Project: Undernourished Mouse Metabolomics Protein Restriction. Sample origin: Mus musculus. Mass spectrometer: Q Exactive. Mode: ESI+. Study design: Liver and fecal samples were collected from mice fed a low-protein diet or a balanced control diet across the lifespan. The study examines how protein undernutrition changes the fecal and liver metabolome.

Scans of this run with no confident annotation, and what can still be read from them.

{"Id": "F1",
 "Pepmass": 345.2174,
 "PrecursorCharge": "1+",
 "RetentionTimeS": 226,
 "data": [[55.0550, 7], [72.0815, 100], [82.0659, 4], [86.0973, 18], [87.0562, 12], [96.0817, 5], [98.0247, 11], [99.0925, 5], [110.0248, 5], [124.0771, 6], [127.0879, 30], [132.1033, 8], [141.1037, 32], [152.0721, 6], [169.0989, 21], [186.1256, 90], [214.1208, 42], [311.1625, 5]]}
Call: Ion C20H29N2O3+, likely [M+H]+ of C20H28N2O3; structure open. A better scan would help confirm this.
Fragment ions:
- 55.0550 C4H7+
- 72.0815 C4H10N+
- 82.0659 C5H8N+
- 86.0973 C5H12N+
- 87.0562 C3H7N2O+
- 96.0817 C6H10N+
- 99.0925 C5H11N2+

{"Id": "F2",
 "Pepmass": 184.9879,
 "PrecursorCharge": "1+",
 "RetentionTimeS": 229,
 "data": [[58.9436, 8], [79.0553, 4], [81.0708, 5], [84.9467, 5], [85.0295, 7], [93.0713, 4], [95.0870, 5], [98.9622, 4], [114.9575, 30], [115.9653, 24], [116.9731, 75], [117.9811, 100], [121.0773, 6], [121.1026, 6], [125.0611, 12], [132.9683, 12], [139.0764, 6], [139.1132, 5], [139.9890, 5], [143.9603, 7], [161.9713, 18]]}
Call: Reads as inorganic or metal-containing ion.

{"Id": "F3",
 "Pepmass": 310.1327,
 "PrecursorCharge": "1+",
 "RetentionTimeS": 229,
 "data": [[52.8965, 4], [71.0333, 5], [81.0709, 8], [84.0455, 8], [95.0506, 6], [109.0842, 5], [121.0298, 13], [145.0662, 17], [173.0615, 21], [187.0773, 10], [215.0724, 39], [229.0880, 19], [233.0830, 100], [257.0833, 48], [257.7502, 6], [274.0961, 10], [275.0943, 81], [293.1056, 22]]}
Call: The ion is C12H24NO6S+. A better scan would help confirm this.

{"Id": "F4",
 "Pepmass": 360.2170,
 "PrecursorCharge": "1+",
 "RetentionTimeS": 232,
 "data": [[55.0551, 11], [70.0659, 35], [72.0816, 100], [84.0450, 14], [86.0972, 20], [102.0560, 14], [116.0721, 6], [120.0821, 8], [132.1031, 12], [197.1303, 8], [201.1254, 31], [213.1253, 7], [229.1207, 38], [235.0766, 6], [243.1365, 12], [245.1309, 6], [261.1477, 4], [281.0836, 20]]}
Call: Ion formula probably C21H30NO4+. This spectrum alone may not be enough to confirm it.
Fragment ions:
- 55.0551 C4H7+
- 70.0659 C4H8N+
- 72.0816 C4H10N+
- 84.0450 C4H6NO+
- 86.0972 C5H12N+
- 102.0560 C4H8NO2+
- 261.1477 C16H21O3+

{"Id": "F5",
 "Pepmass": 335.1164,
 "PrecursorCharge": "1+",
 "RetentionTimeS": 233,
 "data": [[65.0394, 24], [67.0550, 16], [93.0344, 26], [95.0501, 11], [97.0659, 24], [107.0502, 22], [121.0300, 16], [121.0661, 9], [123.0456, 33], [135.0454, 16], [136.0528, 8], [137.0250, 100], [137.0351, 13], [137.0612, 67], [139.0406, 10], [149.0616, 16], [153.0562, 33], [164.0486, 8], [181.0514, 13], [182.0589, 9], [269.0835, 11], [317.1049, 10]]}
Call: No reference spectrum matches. No confident formula.

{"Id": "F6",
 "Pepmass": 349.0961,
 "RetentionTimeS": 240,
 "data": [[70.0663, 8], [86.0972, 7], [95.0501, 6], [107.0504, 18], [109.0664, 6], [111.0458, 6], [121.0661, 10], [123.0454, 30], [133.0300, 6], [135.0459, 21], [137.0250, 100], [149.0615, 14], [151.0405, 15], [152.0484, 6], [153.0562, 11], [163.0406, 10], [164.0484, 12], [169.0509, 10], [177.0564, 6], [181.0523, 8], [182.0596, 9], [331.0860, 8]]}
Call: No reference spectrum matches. No confident formula. Fragments with one fitting formula: 169.0509 C9H5N4+.

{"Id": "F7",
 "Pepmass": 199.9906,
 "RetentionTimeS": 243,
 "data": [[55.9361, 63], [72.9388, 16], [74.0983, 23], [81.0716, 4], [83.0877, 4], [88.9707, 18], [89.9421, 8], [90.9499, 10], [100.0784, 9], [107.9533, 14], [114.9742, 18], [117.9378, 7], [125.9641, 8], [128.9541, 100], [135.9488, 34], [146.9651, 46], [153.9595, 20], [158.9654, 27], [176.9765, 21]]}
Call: Reads as inorganic or metal-containing ion.

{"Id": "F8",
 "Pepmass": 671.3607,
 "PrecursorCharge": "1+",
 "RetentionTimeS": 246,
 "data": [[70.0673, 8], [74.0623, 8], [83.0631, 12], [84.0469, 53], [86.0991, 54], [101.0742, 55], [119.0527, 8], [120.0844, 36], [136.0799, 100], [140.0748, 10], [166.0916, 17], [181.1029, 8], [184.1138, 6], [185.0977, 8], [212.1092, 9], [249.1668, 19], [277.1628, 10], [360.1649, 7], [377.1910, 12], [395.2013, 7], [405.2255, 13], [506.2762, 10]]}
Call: Ion formula probably C30H51N6O11+. Another ion of the same compound would help confirm this. Some main peaks are unassigned, so the spectrum may be mixed.

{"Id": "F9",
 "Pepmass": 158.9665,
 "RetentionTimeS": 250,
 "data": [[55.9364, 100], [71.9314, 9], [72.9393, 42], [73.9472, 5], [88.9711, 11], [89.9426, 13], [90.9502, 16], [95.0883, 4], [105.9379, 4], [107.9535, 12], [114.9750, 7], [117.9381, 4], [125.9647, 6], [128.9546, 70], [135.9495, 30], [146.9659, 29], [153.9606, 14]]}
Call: Reads as inorganic or metal-containing ion.

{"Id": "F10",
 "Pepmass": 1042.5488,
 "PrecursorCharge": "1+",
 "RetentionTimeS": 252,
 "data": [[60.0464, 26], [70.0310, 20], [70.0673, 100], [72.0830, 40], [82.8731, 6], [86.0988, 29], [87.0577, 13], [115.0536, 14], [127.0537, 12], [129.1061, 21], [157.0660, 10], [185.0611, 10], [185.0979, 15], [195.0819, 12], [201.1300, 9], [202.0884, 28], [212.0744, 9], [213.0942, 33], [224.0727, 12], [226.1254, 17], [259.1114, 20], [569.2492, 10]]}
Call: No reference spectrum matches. No confident formula. Fragments with one fitting formula: 127.0537 C10H7+, 115.0536 C9H7+.

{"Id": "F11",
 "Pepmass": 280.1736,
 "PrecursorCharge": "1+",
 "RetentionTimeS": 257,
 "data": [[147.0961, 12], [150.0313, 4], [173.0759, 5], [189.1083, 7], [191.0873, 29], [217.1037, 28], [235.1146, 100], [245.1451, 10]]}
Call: Ion formula probably C15H23N2O3+. The selected precursor is its M+1 isotope peak.

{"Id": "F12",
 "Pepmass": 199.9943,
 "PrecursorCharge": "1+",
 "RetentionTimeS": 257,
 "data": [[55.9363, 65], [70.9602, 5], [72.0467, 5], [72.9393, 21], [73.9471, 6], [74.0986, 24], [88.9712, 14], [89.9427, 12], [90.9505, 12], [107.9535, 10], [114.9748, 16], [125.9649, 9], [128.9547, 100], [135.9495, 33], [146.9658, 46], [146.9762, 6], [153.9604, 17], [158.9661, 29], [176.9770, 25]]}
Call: Reads as inorganic or metal-containing ion.

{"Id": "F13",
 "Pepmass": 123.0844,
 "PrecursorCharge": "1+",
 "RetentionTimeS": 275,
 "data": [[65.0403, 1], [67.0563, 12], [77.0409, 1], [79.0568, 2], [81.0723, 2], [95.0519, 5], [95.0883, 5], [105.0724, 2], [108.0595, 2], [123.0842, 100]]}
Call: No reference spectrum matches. No confident formula. Neutral losses: CO to 95.0883, C2H4 to 95.0519.

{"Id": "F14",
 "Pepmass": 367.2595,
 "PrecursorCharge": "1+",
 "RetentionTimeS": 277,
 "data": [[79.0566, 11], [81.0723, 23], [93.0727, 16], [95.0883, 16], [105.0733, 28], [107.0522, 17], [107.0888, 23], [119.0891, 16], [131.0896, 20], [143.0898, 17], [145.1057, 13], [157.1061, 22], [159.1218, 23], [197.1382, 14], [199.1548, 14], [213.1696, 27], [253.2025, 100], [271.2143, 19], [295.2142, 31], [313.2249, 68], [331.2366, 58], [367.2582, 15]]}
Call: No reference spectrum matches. Formula candidates: C20H35N2O4+, score 0.59. Top candidate: [M+H]+ of C20H34N2O4.

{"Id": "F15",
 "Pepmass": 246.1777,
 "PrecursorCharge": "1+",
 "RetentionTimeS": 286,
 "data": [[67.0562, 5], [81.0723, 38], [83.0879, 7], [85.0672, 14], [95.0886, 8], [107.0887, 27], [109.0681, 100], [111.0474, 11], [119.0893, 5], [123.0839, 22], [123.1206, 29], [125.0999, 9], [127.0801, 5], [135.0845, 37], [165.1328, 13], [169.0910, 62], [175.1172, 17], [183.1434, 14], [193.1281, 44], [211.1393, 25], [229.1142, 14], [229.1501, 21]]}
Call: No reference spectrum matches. No confident formula. Neutral losses: NH3 to 229.1501, H2O + NH3 to 211.1393.

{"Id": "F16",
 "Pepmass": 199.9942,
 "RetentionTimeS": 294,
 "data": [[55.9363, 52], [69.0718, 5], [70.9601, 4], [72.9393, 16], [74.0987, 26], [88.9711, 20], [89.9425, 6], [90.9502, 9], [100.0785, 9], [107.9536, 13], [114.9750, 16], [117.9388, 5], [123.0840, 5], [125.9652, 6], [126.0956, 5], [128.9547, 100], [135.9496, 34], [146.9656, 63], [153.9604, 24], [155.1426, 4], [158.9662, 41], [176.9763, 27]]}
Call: Reads as inorganic or metal-containing ion.

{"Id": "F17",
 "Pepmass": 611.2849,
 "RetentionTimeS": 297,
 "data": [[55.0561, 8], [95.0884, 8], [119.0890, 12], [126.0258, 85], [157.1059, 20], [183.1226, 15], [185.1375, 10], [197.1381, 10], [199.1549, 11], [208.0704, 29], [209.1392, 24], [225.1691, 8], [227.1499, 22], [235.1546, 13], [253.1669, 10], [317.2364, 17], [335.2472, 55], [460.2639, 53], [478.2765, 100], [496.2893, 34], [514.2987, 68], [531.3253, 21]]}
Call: Ion formula probably C33H40N4NaO6+. Another ion of the same compound would help confirm this.

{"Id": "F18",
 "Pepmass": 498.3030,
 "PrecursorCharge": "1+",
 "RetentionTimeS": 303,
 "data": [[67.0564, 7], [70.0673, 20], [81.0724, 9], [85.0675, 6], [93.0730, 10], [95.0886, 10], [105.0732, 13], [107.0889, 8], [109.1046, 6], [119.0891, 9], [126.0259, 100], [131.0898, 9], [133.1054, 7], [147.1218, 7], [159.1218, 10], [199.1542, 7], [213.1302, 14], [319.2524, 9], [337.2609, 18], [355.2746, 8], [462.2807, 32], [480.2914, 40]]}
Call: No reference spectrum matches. No confident formula. Neutral losses: H2O to 480.2914, 2 H2O to 462.2807.

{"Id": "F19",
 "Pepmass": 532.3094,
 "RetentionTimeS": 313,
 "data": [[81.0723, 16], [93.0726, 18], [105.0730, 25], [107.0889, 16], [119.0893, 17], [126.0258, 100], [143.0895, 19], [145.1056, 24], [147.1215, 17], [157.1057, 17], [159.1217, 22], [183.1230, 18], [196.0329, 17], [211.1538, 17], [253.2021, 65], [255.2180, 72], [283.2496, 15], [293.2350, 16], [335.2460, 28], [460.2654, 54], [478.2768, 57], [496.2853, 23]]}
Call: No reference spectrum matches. No confident formula. Neutral losses: 3 H2O to 478.2768.

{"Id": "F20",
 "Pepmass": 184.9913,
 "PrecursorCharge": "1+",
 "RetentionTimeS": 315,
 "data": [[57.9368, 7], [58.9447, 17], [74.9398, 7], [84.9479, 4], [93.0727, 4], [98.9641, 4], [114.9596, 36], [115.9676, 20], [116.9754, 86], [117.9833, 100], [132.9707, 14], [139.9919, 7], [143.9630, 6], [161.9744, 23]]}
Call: Reads as inorganic or metal-containing ion.

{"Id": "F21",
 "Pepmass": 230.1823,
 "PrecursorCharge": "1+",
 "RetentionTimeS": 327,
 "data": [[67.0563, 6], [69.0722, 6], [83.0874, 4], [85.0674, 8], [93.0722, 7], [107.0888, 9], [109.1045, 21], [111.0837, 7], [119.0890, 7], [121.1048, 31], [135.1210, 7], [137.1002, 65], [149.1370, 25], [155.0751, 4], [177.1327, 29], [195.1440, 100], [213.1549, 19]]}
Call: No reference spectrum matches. No confident formula. Neutral losses: NH3 to 213.1549, H2O + NH3 to 195.1440.

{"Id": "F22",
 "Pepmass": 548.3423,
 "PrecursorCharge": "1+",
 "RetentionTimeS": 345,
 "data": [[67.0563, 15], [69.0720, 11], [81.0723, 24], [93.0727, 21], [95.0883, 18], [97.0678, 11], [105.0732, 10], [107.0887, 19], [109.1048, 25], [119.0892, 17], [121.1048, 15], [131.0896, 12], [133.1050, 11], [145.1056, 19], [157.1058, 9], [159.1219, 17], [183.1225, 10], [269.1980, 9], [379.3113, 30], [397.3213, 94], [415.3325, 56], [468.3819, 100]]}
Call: Ion formula probably C27H50NO10+. This spectrum alone may not be enough to confirm it. Some main peaks are unassigned, so the spectrum may be mixed.
